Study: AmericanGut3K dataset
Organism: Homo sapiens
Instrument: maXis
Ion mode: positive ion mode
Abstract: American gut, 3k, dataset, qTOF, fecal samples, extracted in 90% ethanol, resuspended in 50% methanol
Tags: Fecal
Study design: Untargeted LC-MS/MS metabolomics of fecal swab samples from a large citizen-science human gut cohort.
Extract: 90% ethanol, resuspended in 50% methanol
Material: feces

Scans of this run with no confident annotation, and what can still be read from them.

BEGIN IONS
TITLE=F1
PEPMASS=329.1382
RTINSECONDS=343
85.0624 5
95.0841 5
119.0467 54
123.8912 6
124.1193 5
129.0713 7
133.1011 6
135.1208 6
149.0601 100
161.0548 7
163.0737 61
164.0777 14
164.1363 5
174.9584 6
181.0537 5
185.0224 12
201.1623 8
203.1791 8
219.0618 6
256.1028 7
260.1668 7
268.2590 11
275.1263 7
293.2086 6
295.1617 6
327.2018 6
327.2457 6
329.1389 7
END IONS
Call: Ion C19H21O5+, likely [M+H]+ of C19H20O5; structure open.

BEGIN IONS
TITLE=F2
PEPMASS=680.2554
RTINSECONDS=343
89.0599 10 C4H9O2+
102.0901 5
117.0971 5
119.0769 5
142.0552 5
145.0868 5
175.0825 8
227.1960 7
228.1024 5 C14H14NO2+
246.1610 6
265.1425 7 C15H21O4+
329.2086 6 C21H29O3+
335.1829 6 C19H27O5+
337.2294 8
338.1024 6 C19H16NO5+
351.1212 100 C21H19O5+
352.1278 24 C21H20O5+•
380.2785 9
385.1757 13
441.2494 5 C23H37O8+
482.2545 5 C28H36NO6+ (loss of C4H6O9)
516.4181 6
551.4006 5
672.3854 6
676.9417 6
677.3420 20
677.4244 20
678.3929 12
END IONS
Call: Best ion formula, uncertain: C32H42NO15+.

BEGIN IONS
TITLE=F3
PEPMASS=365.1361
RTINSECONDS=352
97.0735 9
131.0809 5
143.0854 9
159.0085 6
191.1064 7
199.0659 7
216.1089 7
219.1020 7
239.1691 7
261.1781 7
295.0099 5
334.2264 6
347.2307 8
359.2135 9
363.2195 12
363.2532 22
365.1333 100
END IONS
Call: The ion is C20H22NaO5+. Another ion of the same compound would help confirm this.

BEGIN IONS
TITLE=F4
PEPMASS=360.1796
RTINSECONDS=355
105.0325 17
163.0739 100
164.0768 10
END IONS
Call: The ion is C20H26NO5+. Another ion of the same compound would help confirm this.

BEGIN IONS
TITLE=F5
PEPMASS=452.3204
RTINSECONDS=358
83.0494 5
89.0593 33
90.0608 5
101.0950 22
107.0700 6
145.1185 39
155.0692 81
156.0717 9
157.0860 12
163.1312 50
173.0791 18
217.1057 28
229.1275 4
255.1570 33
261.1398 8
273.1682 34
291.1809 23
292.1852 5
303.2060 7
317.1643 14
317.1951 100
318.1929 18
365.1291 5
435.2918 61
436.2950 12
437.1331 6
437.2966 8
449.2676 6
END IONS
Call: Neutral losses: NH3 to 435.2918. Fragments with one fitting formula: 157.0860 C8H13O3+, 107.0700 C4H11O3+, 89.0593 C4H9O2+. Formula: undetermined. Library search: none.

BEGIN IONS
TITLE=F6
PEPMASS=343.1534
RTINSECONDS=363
105.0323 21 C7H5O+
163.0743 100 C10H11O2+ (loss of C10H12O3)
164.0775 10
END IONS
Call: Tentatively Di(propylene glycol) dibenzoate, CC(COCC(C)OC(=O)c1ccccc1)OC(=O)c1ccccc1 (C20H22O5, [M+H]+). Likely class: Benzene and substituted derivatives.
Chance of each structure for C20H22O5 [M+H]+: 61% Di(propylene glycol) dibenzoate, CC(COCC(C)OC(=O)c1ccccc1)OC(=O)c1ccccc1; 11% 2-(2-benzoyloxypropoxy)propyl benzoate, CC(COC(=O)c1ccccc1)OCC(C)OC(=O)c1ccccc1; 10% 3-(3-benzoyloxypropoxy)propyl benzoate, O=C(OCCCOCCCOC(=O)c1ccccc1)c1ccccc1; 9% 2-(1-benzoyloxypropan-2-yloxy)propyl benzoate, CC(COC(=O)c1ccccc1)OC(C)COC(=O)c1ccccc1; 9% none of these

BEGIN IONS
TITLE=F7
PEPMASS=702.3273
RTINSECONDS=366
163.0742 100 C10H11O2+
164.0779 11
343.1532 34 C20H23O5+
344.1562 7
360.1798 7 C20H26NO5+
365.1356 87 C22H21O5+
366.1395 2
END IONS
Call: Tentatively Di(propylene glycol) dibenzoate, CC(COCC(C)OC(=O)c1ccccc1)OC(=O)c1ccccc1 (C20H22O5, [2M+NH4]+). Likely class: Benzene and substituted derivatives. Another ion of the same compound would help confirm this.

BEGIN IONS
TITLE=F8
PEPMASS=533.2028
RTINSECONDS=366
105.0327 10 C7H5O+
160.9908 2
163.0745 20 C10H11O2+
164.0765 2
178.9998 2
197.0108 6
215.0234 4
301.1117 4 C20H14FN2+
362.1272 100
363.1338 13
364.1264 4
381.1042 3
399.1093 9
503.1402 11
504.1398 8
521.1509 4
531.3618 2
END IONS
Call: Best ion formula, uncertain: C26H26FN8O4+. The call may need more than this one scan.
Chance of each structure for C26H25FN8O4 [M+H]+: 43% C#CCN(Cc1cc2c(=O)[nH]c(C)nc2cc1C)c1ccc(C(=O)NC(CCc2nn[nH]n2)C(=O)O)c(F)c1; 57% none of these

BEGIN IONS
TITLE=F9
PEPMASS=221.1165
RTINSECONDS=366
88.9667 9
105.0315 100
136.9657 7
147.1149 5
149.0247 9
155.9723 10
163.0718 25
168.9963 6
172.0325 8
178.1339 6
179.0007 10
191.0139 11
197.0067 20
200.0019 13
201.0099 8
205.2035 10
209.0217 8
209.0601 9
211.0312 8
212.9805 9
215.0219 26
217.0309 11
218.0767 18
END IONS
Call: Best ion formula, uncertain: C13H17O3+. The call may need more than this one scan. Some main peaks are unassigned, so the spectrum may be mixed.

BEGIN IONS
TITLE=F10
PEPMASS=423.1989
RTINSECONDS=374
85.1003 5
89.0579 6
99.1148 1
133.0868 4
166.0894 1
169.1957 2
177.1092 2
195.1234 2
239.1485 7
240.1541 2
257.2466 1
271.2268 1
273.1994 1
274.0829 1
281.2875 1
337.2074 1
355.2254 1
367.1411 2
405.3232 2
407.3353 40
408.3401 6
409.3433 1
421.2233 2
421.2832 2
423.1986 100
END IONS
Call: The ion is C20H32NaO8+. Another ion of the same compound would help confirm this.

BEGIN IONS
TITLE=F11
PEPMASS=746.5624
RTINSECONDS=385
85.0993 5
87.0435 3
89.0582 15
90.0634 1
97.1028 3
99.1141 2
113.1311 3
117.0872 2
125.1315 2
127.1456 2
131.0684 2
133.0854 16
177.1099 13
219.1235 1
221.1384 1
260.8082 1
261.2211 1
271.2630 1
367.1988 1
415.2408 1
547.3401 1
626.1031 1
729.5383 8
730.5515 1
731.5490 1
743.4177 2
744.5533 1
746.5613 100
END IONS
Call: The ion is C37H80NO13+. A better scan would help confirm this.

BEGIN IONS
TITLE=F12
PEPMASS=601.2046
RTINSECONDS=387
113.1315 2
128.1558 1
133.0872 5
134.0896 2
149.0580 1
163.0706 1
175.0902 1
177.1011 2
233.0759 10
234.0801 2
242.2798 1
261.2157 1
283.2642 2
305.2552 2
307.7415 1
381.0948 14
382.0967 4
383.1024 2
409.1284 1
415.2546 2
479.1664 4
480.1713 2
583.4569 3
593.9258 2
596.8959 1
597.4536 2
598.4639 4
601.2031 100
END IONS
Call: Fragments with one fitting formula: 113.1315 C8H17+. Formula: undetermined. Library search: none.

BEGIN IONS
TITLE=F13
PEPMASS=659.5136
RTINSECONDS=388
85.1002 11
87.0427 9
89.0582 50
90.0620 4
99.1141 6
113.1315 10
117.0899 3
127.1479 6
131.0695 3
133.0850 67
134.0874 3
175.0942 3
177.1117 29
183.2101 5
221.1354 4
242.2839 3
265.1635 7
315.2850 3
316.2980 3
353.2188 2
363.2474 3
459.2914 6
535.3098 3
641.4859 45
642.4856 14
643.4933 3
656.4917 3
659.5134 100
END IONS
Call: Neutral losses: NH3 to 642.4856. Fragments with one fitting formula: 127.1479 C9H19+, 113.1315 C8H17+, 85.1002 C6H13+. Formula: undetermined. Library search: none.

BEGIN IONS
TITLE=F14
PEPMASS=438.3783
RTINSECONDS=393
85.0992 7
89.0580 14
113.1314 5 C8H17+
133.0840 17
151.0954 2
177.1105 6
239.1477 27 C10H23O6+ (loss of C13H29N)
240.1526 2
421.3523 100 C23H49O6+ (loss of NH3)
422.3568 23
423.3582 3
438.3775 14 precursor
END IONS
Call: Best ion formula, uncertain: C23H52NO6+. The call may need more than this one scan.
Chance of each structure for C23H48O6 [M+NH4]+: 18% 2-[2-[2-[2-(2-tridecoxyethoxy)ethoxy]ethoxy]ethoxy]ethanol, CCCCCCCCCCCCCOCCOCCOCCOCCOCCO; 82% none of these

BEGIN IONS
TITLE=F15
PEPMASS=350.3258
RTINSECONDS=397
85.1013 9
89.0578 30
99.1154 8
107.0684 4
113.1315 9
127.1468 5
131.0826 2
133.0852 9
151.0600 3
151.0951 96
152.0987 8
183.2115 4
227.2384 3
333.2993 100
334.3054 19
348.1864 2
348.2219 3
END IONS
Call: Best ion formula, uncertain: C19H44NO4+. Another ion of the same compound would help confirm this.

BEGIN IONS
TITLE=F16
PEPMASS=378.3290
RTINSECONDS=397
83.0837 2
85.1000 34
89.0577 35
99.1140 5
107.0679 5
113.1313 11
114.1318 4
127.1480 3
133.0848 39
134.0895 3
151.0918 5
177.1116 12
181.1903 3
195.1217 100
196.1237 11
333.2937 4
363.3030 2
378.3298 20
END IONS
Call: Best ion formula, uncertain: C21H45O5+. The selected precursor is its M+1 isotope peak.

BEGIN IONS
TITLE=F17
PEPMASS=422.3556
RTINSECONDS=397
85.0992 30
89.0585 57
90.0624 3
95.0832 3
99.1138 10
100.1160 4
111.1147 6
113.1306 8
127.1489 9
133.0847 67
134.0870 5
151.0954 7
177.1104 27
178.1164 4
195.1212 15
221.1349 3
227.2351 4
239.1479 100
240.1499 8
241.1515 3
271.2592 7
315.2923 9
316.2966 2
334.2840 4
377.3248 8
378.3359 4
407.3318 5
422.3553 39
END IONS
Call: Fragments with one fitting formula: 127.1489 C9H19+, 89.0585 C4H9O2+. Formula: undetermined. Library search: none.

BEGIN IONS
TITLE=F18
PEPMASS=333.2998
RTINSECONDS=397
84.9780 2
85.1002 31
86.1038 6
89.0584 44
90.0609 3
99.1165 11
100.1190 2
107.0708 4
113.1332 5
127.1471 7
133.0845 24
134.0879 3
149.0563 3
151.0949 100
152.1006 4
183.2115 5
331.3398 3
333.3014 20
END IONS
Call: The ion is C19H41O4+. A better scan would help confirm this.

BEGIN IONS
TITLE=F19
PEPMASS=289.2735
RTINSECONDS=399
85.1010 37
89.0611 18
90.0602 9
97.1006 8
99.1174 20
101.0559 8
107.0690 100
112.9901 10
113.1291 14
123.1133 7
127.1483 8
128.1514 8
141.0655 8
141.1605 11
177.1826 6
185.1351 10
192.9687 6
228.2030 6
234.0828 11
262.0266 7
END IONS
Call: Best ion formula, uncertain: C17H37O3+.
